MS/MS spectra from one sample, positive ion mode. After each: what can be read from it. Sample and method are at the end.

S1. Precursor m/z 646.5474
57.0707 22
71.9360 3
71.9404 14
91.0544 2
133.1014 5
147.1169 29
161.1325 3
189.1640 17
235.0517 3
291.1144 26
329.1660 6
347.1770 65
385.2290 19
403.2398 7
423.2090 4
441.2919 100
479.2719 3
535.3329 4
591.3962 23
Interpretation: Small ions: 147.1169 C11H15+, 57.0707 C4H9+. No confident formula. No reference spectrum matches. Retention 548 s.

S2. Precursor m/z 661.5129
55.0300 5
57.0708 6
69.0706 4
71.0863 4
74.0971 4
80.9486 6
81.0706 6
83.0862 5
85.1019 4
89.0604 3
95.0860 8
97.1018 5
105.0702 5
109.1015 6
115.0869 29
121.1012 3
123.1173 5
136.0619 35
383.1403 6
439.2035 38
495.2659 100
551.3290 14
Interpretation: Tentative composition C39H74KO5+. Another ion of the same compound would help confirm this. Some main peaks are unassigned, so the spectrum may be mixed. Retention 549 s.

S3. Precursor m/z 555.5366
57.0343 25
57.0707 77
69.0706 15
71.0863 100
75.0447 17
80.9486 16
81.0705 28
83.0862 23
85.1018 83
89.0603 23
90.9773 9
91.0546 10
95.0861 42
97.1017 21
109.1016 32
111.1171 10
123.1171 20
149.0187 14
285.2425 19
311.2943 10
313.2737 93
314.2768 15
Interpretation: Tentative composition C35H71O4+. Another ion of the same compound would help confirm this. Retention 555 s.

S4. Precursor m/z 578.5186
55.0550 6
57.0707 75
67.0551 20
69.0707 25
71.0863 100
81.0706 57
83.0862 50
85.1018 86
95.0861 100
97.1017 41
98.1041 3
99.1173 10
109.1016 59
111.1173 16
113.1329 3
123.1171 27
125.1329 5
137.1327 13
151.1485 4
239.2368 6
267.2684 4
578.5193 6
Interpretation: Tentative composition C35H70NaO4+. The selected precursor is its M+1 isotope peak. Retention 555 s.

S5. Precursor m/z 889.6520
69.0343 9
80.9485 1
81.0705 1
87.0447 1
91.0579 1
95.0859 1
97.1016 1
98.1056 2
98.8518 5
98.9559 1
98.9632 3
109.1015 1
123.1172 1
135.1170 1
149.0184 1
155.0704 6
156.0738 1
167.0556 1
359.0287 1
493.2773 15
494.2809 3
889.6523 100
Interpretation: Small ions: 109.1015 C8H13+, 95.0859 C7H11+, 69.0343 C4H5O+. No confident formula. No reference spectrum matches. Retention 562 s.

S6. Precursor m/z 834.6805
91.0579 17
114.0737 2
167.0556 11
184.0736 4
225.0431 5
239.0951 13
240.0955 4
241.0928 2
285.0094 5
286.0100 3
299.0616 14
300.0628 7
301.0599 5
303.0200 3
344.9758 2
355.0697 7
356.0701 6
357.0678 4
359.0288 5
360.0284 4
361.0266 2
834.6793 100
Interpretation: The ion is C48H93NNaO8+. Another ion of the same compound would help confirm this. Retention 567 s.

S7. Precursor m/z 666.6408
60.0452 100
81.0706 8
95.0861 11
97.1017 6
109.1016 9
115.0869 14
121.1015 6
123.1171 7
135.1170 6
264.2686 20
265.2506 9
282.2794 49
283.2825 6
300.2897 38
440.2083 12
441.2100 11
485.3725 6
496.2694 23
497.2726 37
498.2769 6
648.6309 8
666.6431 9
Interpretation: Likely formula C42H83NO4 ([M+H]+, ion C42H84NO4+). Class: Sphingolipids. Retention 571 s.

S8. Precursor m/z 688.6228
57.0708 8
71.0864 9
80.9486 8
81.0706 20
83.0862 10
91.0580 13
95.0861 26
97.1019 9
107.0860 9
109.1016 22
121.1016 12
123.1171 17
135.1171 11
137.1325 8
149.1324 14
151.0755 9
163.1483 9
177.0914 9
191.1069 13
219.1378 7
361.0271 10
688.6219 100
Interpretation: Likely the lipid Cer 42:1;O3 (C42H83NO4, [M+Na]+). Another ion of the same compound would help confirm this. Retention 571 s.

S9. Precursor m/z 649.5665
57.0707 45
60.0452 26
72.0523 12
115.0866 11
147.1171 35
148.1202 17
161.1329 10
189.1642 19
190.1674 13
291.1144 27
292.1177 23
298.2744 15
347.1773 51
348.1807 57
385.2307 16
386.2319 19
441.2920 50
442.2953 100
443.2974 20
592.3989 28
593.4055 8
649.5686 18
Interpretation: Small ions: 147.1171 C11H15+, 60.0452 C2H6NO+, 57.0707 C4H9+. No confident formula. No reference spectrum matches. Retention 571 s.

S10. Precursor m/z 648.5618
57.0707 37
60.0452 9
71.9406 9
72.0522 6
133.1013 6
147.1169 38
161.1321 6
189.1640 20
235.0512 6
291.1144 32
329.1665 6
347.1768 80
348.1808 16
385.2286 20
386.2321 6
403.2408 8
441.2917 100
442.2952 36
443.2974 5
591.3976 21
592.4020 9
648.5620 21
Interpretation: Small ions: 147.1169 C11H15+, 60.0452 C2H6NO+, 57.0707 C4H9+. No confident formula. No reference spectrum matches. Retention 573 s.

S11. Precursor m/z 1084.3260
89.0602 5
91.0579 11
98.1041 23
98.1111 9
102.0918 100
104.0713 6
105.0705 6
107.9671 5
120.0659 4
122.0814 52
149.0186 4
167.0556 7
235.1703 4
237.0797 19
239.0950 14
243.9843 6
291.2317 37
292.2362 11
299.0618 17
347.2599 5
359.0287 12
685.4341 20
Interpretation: Small ions: 122.0814 C4H12NO3+, 105.0705 C8H9+, 102.0918 C5H12NO+. No confident formula. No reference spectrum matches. Retention 575 s.

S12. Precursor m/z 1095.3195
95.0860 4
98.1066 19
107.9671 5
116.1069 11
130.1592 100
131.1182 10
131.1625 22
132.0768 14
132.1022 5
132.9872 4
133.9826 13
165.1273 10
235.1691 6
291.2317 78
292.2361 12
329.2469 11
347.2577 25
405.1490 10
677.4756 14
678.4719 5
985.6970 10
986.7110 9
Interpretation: Small ions: 132.1022 C6H14NO2+, 131.1182 C6H15N2O+, 130.1592 C8H20N+. No confident formula. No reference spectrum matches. Retention 577 s.

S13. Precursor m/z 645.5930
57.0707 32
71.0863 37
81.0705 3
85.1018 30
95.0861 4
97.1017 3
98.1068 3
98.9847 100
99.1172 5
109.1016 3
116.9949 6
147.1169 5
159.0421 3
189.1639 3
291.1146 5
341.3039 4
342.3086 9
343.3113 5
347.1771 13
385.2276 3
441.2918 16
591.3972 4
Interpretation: Fragments: 98.9847 H4O4P+, 71.0863 C5H11+, 57.0707 C4H9+. Likely formula C39H81O4P ([M+H]+, ion C39H82O4P+). Class: Organic phosphoric acids and derivatives. Retention 578 s.
Structure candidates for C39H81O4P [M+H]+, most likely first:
tris(11-methyldodecyl) phosphate, CC(C)CCCCCCCCCCOP(=O)(OCCCCCCCCCCC(C)C)OCCCCCCCCCCC(C)C (0.06)
tritridecyl phosphate, CCCCCCCCCCCCCOP(=O)(OCCCCCCCCCCCCC)OCCCCCCCCCCCCC (0.05)
something else (0.89)

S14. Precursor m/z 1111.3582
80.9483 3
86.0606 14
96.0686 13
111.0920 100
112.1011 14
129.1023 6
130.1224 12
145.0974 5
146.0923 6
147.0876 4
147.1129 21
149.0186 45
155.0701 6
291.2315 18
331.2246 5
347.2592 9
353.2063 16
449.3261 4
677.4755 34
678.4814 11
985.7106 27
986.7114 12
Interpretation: Small ions: 147.1129 C6H15N2O2+, 111.0920 C6H11N2+, 86.0606 C4H8NO+. No confident formula. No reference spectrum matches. Retention 578 s.

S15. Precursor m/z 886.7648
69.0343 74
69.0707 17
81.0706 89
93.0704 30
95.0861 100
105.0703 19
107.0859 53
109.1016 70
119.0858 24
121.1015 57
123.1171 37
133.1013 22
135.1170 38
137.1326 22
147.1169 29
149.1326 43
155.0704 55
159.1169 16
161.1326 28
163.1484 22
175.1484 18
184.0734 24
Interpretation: Small ions: 95.0861 C7H11+, 81.0706 C6H9+, 69.0343 C4H5O+. No confident formula. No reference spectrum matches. Retention 582 s.

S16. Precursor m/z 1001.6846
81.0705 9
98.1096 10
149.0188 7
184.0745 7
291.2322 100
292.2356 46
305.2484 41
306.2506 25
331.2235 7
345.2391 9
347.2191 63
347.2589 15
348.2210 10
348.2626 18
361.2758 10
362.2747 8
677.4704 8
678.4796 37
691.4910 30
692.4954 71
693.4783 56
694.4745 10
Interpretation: Small ions: 81.0705 C6H9+. No confident formula. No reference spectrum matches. Retention 584 s.

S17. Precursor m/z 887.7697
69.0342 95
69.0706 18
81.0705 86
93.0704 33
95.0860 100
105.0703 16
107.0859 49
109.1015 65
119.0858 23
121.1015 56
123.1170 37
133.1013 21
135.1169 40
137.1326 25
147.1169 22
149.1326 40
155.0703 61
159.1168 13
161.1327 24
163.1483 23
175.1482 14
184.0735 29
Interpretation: Small ions: 95.0860 C7H11+, 81.0705 C6H9+, 69.0342 C4H5O+. No confident formula. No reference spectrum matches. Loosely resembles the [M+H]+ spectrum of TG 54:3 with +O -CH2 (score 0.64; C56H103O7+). Retention 584 s.

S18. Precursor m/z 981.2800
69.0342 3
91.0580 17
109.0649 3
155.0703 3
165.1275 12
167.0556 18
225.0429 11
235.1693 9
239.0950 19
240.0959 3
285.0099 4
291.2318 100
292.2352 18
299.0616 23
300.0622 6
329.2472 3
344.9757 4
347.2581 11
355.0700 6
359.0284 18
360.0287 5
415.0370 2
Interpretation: Reads as siloxane background ion. A better scan would help confirm this. Retention 587 s.

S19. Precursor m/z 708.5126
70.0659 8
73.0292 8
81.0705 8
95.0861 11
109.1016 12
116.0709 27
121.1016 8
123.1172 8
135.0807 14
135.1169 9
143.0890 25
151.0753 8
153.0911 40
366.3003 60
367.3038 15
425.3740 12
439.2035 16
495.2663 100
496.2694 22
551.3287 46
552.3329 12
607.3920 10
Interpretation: Small ions: 135.0807 C9H11O+, 116.0709 C5H10NO2+, 109.1016 C8H13+. No confident formula. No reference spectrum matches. Retention 588 s.

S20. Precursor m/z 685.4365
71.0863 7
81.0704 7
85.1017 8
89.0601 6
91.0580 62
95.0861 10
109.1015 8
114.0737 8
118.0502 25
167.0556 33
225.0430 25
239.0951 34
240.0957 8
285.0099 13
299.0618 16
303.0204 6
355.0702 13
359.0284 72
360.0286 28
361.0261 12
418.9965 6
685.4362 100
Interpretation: Reads as siloxane background ion. Retention 589 s.

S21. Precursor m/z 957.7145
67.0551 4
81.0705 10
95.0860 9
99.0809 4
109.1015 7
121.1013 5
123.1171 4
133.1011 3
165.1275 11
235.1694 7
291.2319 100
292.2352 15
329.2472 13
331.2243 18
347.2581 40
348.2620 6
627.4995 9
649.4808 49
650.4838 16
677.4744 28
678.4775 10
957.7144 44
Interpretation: Small ions: 109.1015 C8H13+, 95.0860 C7H11+, 81.0705 C6H9+. No confident formula. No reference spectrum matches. Retention 590 s.

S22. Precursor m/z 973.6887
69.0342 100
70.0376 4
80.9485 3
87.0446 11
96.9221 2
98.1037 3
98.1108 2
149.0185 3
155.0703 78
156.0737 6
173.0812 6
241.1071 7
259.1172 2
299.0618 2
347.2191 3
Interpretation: Small ions: 87.0446 C4H7O2+, 69.0342 C4H5O+. No confident formula. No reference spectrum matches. Retention 590 s.

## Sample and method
Source: Mus musculus
Mass spectrometer: Q Exactive Plus
Strain: Neuro-2a
Treatment: imidacloprid
Material: cells
Title: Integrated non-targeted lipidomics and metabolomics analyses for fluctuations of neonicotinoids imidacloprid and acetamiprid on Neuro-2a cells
